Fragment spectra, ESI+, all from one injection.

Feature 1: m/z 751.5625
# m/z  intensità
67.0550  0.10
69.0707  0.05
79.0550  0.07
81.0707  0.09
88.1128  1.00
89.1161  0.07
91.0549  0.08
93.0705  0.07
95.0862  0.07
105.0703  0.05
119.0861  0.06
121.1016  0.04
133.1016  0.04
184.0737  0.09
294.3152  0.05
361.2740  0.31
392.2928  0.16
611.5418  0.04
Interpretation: Tentative composition C44H80O7P+. Another ion of the same compound would help confirm this. Some main peaks are unassigned, so the spectrum may be mixed. Retention 13.5 min.

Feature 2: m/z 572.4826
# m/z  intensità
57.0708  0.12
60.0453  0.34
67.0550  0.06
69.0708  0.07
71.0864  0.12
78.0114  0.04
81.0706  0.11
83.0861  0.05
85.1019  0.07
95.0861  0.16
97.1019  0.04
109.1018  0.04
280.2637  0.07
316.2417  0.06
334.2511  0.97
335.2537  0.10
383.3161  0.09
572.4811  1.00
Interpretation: Low-mass fragments fit 95.0861 C7H11+, 85.1019 C6H13+, 83.0861 C6H11+, 81.0706 C6H9+, 71.0864 C5H11+, 69.0708 C5H9+, 67.0550 C5H7+, 60.0453 C2H6NO+, 57.0708 C4H9+. Retention 13.5 min.

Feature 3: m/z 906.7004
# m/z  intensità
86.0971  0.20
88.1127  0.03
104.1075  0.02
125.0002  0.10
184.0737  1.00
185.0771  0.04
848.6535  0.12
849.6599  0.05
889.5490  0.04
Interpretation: Tentative composition C53H97NO8P+. A better scan would help confirm this. Confidence 0.50. Retention 13.7 min.
Peaks: 86.0971 C5H12N+; 125.0002 C2H6O4P+; 848.6535 C50H91NO7P+ loss of C3H6O

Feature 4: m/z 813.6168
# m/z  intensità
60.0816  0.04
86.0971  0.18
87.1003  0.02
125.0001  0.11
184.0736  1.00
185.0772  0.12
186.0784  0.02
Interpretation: A weak lead: PC 38:3, C46H86NO8P, [M+H]+. The selected precursor is its M+1 isotope peak. Confidence 0.63. Retention 13.6 min.

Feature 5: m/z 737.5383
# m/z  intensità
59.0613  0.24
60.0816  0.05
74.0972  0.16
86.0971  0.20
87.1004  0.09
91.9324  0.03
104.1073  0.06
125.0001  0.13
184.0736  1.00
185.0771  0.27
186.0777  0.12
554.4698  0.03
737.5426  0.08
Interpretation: Low-mass fragments fit 104.1073 C5H14NO+, 86.0971 C5H12N+, 74.0972 C4H12N+, 60.0816 C3H10N+, 59.0613 C2H7N2+. Retention 13.4 min.

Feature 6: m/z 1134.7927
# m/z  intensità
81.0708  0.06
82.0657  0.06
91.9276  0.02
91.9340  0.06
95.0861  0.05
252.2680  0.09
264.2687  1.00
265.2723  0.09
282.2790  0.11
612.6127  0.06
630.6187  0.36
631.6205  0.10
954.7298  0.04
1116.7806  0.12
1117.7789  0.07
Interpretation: C60H112NO18+; most likely C60H111NO18 as [M+H]+. No structure assigned. Class: Sphingolipids. Confidence 0.99. Retention 13.7 min.
Structure candidates for C60H111NO18 [M+H]+, most likely first: CCCCCCCCC=CCCCCCCCCCCCCCC(=O)NC(COC1OC(CO)C(OC2OC(CO)C(OC3OC(CO)C(O)C(O)C3O)C(O)C2O)C(O)C1O)C(O)C=CCCCCCCCCCCCCC 30%; iGb3Cer d18:1/24:1, CCCCCCCCC=CCCCCCCCCCCCCCC(=O)NC(COC1OC(CO)C(OC2OC(CO)C(O)C(OC3OC(CO)C(O)C(O)C3O)C2O)C(O)C1O)C(O)C=CCCCCCCCCCCCCC 12%; other 58%
Peaks: 81.0708 C6H9+; 82.0657 C5H8N+; 95.0861 C7H11+; 252.2680 C17H34N+; 264.2687 C18H34N+; 282.2790 C18H36NO+; 630.6187 C42H80NO2+; 1116.7806 C60H110NO17+ loss of H2O

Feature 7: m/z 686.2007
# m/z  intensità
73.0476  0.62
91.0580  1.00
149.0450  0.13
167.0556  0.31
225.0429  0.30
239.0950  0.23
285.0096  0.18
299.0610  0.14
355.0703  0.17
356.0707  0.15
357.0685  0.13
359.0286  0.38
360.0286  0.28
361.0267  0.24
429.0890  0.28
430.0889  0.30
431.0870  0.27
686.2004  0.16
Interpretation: Likely siloxane background ion. Confidence 0.95. Retention 13.4 min.

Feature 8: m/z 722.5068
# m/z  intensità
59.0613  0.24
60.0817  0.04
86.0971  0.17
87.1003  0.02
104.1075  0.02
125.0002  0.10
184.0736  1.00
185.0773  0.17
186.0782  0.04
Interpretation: Low-mass fragments fit 86.0971 C5H12N+, 59.0613 C2H7N2+. Candidate ion formulas, none certain: C36H73N3O9P+ (96% of fragment height). Retention 13.6 min.

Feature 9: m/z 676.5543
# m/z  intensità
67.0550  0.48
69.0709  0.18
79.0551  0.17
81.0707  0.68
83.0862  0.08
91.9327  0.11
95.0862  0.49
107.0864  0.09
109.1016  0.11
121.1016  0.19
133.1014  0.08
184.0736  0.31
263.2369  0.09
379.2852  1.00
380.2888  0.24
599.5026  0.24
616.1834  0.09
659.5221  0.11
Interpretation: Low-mass fragments fit 133.1014 C10H13+, 121.1016 C9H13+, 109.1016 C8H13+, 107.0864 C8H11+, 95.0862 C7H11+, 83.0862 C6H11+, 81.0707 C6H9+, 79.0551 C6H7+, 69.0709 C5H9+, 67.0550 C5H7+. Candidate ion formulas, none certain: C41H74NO6+ (84% of fragment height). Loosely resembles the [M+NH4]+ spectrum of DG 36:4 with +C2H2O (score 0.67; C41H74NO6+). Retention 13.5 min.

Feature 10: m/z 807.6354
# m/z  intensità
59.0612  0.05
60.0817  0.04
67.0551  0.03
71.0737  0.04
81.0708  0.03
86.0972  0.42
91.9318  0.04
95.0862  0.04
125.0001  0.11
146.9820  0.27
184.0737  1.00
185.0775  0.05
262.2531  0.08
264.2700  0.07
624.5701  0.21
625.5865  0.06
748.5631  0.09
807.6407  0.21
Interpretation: Tentative composition C45H89N2NaO6P+. Confidence 0.77. Retention 13.6 min.
Peaks: 59.0612 C2H7N2+; 86.0972 C5H12N+; 264.2700 C18H34N+; 748.5631 C42H80NNaO6P+ loss of C3H9N; 807.6407 precursor

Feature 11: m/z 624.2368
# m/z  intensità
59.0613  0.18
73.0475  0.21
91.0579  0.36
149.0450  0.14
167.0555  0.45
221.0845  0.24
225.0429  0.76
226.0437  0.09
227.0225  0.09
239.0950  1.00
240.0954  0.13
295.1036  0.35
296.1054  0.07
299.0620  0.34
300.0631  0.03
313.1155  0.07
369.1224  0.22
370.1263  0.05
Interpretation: Likely siloxane background ion. Confidence 0.95. Retention 13.6 min.

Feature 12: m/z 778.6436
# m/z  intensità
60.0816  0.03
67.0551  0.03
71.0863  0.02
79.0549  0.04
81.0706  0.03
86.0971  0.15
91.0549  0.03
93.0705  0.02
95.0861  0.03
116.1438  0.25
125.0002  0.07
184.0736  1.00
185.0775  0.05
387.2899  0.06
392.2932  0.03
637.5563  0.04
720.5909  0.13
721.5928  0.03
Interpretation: Low-mass fragments fit 116.1438 C7H18N+, 86.0971 C5H12N+. Retention 13.5 min.

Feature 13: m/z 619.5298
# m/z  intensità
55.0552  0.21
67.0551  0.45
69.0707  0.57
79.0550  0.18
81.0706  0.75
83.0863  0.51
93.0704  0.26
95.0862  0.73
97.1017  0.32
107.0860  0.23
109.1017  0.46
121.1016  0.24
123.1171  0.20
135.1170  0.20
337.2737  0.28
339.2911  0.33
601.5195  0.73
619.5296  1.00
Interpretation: C39H71O5+; most likely C39H70O5 as [M+H]+. No structure assigned. Confidence 0.82. Retention 13.6 min.
Peaks: 55.0552 C4H7+; 67.0551 C5H7+; 69.0707 C5H9+; 79.0550 C6H7+; 81.0706 C6H9+; 83.0863 C6H11+; 93.0704 C7H9+; 95.0862 C7H11+; 97.1017 C7H13+; 107.0860 C8H11+; 109.1017 C8H13+; 121.1016 C9H13+; 123.1171 C9H15+; 135.1170 C10H15+; 337.2737 C21H37O3+; 339.2911 C21H39O3+; 601.5195 C39H69O4+ loss of H2O; 619.5296 precursor

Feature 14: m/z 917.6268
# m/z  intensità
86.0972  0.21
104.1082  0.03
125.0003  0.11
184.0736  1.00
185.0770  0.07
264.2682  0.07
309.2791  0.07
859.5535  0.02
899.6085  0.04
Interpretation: C48H90N2O12P+; most likely C48H89N2O12P as [M+H]+. No structure assigned. A better scan would help confirm this. Confidence 0.71. Retention 13.4 min.
Peaks: 86.0972 C5H12N+; 125.0003 C2H6O4P+; 264.2682 C18H34N+; 309.2791 C20H37O2+

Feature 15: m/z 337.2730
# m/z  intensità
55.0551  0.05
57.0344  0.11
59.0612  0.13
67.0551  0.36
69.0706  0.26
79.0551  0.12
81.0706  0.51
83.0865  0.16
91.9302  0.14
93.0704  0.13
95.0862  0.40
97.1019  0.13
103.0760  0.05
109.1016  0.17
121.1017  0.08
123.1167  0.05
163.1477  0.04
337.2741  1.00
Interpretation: A weak lead: MG 18:2, C21H38O4, [M+H-H2O]+. Confidence 0.69. Retention 13.6 min.
Peaks: 55.0551 C4H7+; 57.0344 C3H5O+; 67.0551 C5H7+; 69.0706 C5H9+; 79.0551 C6H7+; 81.0706 C6H9+; 83.0865 C6H11+; 93.0704 C7H9+; 95.0862 C7H11+; 97.1019 C7H13+; 103.0760 C5H11O2+; 109.1016 C8H13+; 121.1017 C9H13+; 123.1167 C9H15+; 337.2741 precursor

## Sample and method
Organism: Homo sapiens
Instrument: Q-Exactive
Preparation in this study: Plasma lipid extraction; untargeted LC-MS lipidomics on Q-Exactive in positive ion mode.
Sample: material: plasma; clinical group: early-stage lung cancer; method: positive mode LC-MS, Q-Exactive
Project: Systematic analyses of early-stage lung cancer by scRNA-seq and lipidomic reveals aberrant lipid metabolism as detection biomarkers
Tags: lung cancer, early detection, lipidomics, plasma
